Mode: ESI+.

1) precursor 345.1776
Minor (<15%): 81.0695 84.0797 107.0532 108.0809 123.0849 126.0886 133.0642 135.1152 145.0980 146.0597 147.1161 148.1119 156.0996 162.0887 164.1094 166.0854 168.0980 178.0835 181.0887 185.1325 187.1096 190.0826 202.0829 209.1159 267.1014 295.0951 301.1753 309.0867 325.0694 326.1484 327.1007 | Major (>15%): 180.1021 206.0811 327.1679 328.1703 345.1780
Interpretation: Tentative composition C17H26N2NaO4+. Retention time: 3.7 min.
Assigned peaks: 81.0695 = C6H9+ | 84.0797 = C5H10N+ | 108.0809 = C7H10N+ | 126.0886 = C5H13NNaO+ | 133.0642 = C9H9O+ | 135.1152 = C10H15+ | 146.0597 = C9H8NO+ | 147.1161 = C11H15+ | 148.1119 = C10H14N+ | 156.0996 = C6H15NNaO2+ | 162.0887 = C8H13NNaO+ | 166.0854 = C9H12NO2+ | 168.0980 = C7H15NNaO2+ | 178.0835 = C8H13NNaO2+ | 180.1021 = C10H14NO2+ | 185.1325 = C14H17+ | 190.0826 = C9H13NNaO2+ | 202.0829 = C10H13NNaO2+ | 206.0811 = C11H12NO3+ | 209.1159 = C12H17O3+ | 327.1679 = C17H24N2NaO3+ | 345.1780 = C17H26N2NaO4+ (precursor)

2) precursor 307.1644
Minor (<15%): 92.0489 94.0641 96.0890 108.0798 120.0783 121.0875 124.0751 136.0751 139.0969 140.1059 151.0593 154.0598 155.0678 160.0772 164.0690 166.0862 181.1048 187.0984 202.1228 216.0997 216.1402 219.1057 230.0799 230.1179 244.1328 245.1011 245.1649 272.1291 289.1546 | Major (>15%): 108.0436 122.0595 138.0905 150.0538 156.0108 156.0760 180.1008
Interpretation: C16H23N2O4+; most likely C16H22N2O4 as [M+H]+. No structure assigned. This scan alone may not settle the call. Retention time: 3.8 min.
Assigned peaks: 92.0489 = C6H6N+ | 94.0641 = C6H8N+ | 108.0436 = C6H6NO+ | 108.0798 = C7H10N+ | 122.0595 = C7H8NO+ | 124.0751 = C7H10NO+ | 136.0751 = C8H10NO+ | 138.0905 = C8H12NO+ | 140.1059 = C8H14NO+ | 150.0538 = C8H8NO2+ | 164.0690 = C9H10NO2+ | 166.0862 = C9H12NO2+ | 180.1008 = C10H14NO2+ | 202.1228 = C13H16NO+ | 230.0799 = C13H12NO3+ | 244.1328 = C15H18NO2+ | 245.1649 = C15H21N2O+ | 289.1546 = C16H21N2O3+

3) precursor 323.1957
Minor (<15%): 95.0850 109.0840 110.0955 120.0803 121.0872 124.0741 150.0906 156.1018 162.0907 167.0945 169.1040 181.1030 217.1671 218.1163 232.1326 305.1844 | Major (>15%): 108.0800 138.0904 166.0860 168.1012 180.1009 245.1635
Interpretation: Tentative composition C17H27N2O4+. Retention time: 3.7 min.
Assigned peaks: 95.0850 = C7H11+ | 108.0800 = C7H10N+ | 120.0803 = C8H10N+ | 138.0904 = C8H12NO+ | 150.0906 = C9H12NO+ | 156.1018 = C8H14NO2+ | 162.0907 = C10H12NO+ | 166.0860 = C9H12NO2+ | 168.1012 = C9H14NO2+ | 180.1009 = C10H14NO2+ | 232.1326 = C14H18NO2+ | 245.1635 = C15H21N2O+ | 305.1844 = C17H25N2O3+

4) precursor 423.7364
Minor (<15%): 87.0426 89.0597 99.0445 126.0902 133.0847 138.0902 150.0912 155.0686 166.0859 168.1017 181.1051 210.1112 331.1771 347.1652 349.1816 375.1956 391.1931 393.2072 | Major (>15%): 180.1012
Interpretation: By mass alone: 168.1017 C9H14NO2+, 150.0912 C9H12NO+, 89.0597 C4H9O2+. Formula: undetermined. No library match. Retention time: 3.6 min.

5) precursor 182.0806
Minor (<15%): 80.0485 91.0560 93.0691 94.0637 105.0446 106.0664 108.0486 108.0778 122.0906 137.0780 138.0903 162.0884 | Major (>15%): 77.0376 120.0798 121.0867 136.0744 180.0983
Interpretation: Tentative composition C9H12NO3+. May be an in-source fragment. Retention time: 3.7 min.
Assigned peaks: 77.0376 = C6H5+ | 80.0485 = C5H6N+ | 93.0691 = C7H9+ | 120.0798 = C8H10N+ | 136.0744 = C8H10NO+ | 138.0903 = C8H12NO+

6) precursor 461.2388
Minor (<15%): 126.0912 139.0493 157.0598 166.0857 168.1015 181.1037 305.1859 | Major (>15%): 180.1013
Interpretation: By mass alone: 157.0598 C6H9N2O3+, 126.0912 C7H12NO+. Candidate ion formulas, none certain: C23H33N4O6+ (score 0.10, explains 74%). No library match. Retention time: 3.8 min.

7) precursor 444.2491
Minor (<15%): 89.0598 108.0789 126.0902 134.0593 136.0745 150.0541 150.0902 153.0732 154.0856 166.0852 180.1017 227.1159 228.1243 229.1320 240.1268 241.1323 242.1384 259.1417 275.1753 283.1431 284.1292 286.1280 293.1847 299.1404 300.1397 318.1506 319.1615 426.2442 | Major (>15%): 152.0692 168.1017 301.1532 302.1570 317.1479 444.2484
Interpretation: C24H34N3O5+; most likely C24H33N3O5 as [M+H]+. No structure assigned. Likely class: Tetrapyrroles and derivatives. Retention time: 3.6 min.
Assigned peaks: 126.0902 = C7H12NO+ | 134.0593 = C8H8NO+ | 150.0541 = C8H8NO2+ | 152.0692 = C8H10NO2+ | 154.0856 = C8H12NO2+ | 166.0852 = C9H12NO2+ | 168.1017 = C9H14NO2+ | 180.1017 = C10H14NO2+ | 227.1159 = C14H15N2O+ | 229.1320 = C14H17N2O+ | 241.1323 = C15H17N2O+ | 283.1431 = C17H19N2O2+ | 299.1404 = C22H19O+ | 301.1532 = C17H21N2O3+ | 317.1479 = C17H21N2O4+ | 444.2484 = C24H34N3O5+ (precursor)

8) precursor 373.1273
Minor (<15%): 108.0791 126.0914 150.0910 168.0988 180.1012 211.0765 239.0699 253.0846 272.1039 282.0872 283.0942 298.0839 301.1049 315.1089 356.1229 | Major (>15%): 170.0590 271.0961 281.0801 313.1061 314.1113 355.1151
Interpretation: Tentative composition C20H21O7+. Retention time: 3.8 min.
Assigned peaks: 239.0699 = C15H11O3+ | 253.0846 = C16H13O3+ | 271.0961 = C16H15O4+ | 272.1039 = C16H16O4+• | 281.0801 = C17H13O4+ | 301.1049 = C17H17O5+ | 313.1061 = C18H17O5+ | 355.1151 = C20H19O6+

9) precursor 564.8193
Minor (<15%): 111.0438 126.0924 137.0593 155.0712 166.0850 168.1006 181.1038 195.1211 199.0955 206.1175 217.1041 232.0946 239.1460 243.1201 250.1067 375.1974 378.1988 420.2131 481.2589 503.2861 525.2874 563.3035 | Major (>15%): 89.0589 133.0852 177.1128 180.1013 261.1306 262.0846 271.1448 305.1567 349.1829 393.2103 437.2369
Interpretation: By mass alone: 111.0438 C6H7O2+, 89.0589 C4H9O2+. Formula: undetermined. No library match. Retention time: 3.7 min.

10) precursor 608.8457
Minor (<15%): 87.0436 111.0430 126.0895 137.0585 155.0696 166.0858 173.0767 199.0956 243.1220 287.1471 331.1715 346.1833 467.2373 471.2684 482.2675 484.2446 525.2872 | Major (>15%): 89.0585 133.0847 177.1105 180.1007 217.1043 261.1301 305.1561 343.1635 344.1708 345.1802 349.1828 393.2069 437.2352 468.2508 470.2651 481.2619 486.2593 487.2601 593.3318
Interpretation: By mass alone: 155.0696 C8H11O3+, 87.0436 C4H7O2+. Formula: undetermined. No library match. Retention time: 3.8 min.

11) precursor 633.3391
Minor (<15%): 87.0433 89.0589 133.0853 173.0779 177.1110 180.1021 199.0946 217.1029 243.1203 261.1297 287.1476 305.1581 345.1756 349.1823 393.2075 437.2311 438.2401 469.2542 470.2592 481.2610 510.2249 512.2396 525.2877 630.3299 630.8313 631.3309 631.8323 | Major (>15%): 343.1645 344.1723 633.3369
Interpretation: By mass alone: 133.0853 C6H13O3+, 89.0589 C4H9O2+. Formula: undetermined. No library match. Retention time: 3.8 min.

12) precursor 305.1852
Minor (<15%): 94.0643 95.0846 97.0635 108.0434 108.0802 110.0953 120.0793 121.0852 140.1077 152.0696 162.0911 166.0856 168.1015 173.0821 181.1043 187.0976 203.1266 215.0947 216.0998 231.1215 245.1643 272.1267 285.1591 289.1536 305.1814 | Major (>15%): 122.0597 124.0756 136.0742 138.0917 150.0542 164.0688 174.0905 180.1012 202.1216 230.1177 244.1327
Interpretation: Composition C17H25N2O3+; not identified further. This scan alone may not settle the call. Retention time: 3.8 min.
Assigned peaks: 94.0643 = C6H8N+ | 95.0846 = C7H11+ | 97.0635 = C6H9O+ | 108.0434 = C6H6NO+ | 108.0802 = C7H10N+ | 110.0953 = C7H12N+ | 120.0793 = C8H10N+ | 121.0852 = C5H13O3+ | 122.0597 = C7H8NO+ | 124.0756 = C7H10NO+ | 136.0742 = C8H10NO+ | 138.0917 = C8H12NO+ | 150.0542 = C8H8NO2+ | 152.0696 = C8H10NO2+ | 162.0911 = C10H12NO+ | 166.0856 = C9H12NO2+ | 168.1015 = C9H14NO2+ | 174.0905 = C11H12NO+ | 180.1012 = C10H14NO2+ | 202.1216 = C13H16NO+ | 230.1177 = C14H16NO2+ | 244.1327 = C15H18NO2+ | 245.1643 = C15H21N2O+ | 289.1536 = C16H21N2O3+ | 305.1814 = C17H25N2O3+ (precursor)

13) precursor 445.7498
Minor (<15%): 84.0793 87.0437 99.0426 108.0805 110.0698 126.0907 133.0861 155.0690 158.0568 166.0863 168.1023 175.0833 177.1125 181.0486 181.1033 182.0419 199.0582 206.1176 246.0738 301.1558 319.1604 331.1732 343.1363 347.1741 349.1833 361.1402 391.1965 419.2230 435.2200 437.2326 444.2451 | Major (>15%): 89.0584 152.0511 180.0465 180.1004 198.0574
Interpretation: By mass alone: 166.0863 C9H12NO2+, 133.0861 C6H13O3+, 126.0907 C7H12NO+, 108.0805 C7H10N+, 87.0437 C4H7O2+. Formula: undetermined. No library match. Retention time: 3.7 min.

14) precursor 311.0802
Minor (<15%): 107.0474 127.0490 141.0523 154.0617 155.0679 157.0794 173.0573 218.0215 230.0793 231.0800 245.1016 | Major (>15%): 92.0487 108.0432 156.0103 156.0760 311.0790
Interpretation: Likely Sulfadimethoxine, COc1cc(NS(=O)(=O)c2ccc(N)cc2)nc(OC)n1 (C12H14N4O4S, [M+H]+). Likely class: Benzene and substituted derivatives. Retention time: 3.8 min.
Assigned peaks: 92.0487 = C6H6N+ from *c1ccc(N)cc1 | 108.0432 = C6H6NO+ | 127.0490 = C5H7N2O2+ | 154.0617 = C8H10O3+• | 156.0103 = C6H6NO2S+ from *S(=O)(=O)c1ccc(N)cc1 | 156.0760 = C6H10N3O2+ from *Nc1cc(OC)nc(OC)n1 | 173.0573 = C9H7N3O+• | 218.0215 = C6H8N3O4S+ from *S(=O)(=O)Nc1cc(OC)nc(OC)n1 | 245.1016 = C12H13N4O2+ | 311.0790 = C12H15N4O4S+ (precursor)
Ranked candidates for C12H14N4O4S [M+H]+: Sulfadimethoxine, COc1cc(NS(=O)(=O)c2ccc(N)cc2)nc(OC)n1: 78% | sulphamoprine, COc1cc(OC)nc(NS(=O)(=O)c2ccc(N)cc2)n1: 9% | Sulfadoxine, COc1ncnc(NS(=O)(=O)c2ccc(N)cc2)c1OC: 5% | not listed: 8%

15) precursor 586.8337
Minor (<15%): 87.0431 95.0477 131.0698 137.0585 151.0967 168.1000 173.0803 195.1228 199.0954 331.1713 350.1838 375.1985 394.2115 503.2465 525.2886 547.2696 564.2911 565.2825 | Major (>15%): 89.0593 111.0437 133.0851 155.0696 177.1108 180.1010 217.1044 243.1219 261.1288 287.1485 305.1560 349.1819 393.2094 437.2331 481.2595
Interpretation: By mass alone: 155.0696 C8H11O3+, 131.0698 C6H11O3+, 111.0437 C6H7O2+, 89.0593 C4H9O2+, 87.0431 C4H7O2+. Formula: undetermined. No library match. Retention time: 3.8 min.

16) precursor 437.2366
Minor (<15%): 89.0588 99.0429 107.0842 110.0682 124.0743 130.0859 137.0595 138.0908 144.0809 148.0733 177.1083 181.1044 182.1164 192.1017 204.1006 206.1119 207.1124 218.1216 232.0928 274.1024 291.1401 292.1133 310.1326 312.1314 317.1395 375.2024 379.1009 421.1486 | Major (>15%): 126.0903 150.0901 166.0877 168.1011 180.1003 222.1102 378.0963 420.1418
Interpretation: By mass alone: 144.0809 C10H10N+, 138.0908 C8H12NO+, 130.0859 C6H12NO2+, 89.0588 C4H9O2+. Formula: undetermined. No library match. Retention time: 3.7 min.

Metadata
Organism or sample type: Homo sapiens
MS platform: maXis
Preparation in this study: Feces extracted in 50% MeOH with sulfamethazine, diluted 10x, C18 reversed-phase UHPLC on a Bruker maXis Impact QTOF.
Method: C18 RP-UHPLC, Bruker maXis Impact
Clinical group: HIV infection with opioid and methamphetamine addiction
Material: feces
Extract: 50% methanol
Treatment: no buffer
Dataset: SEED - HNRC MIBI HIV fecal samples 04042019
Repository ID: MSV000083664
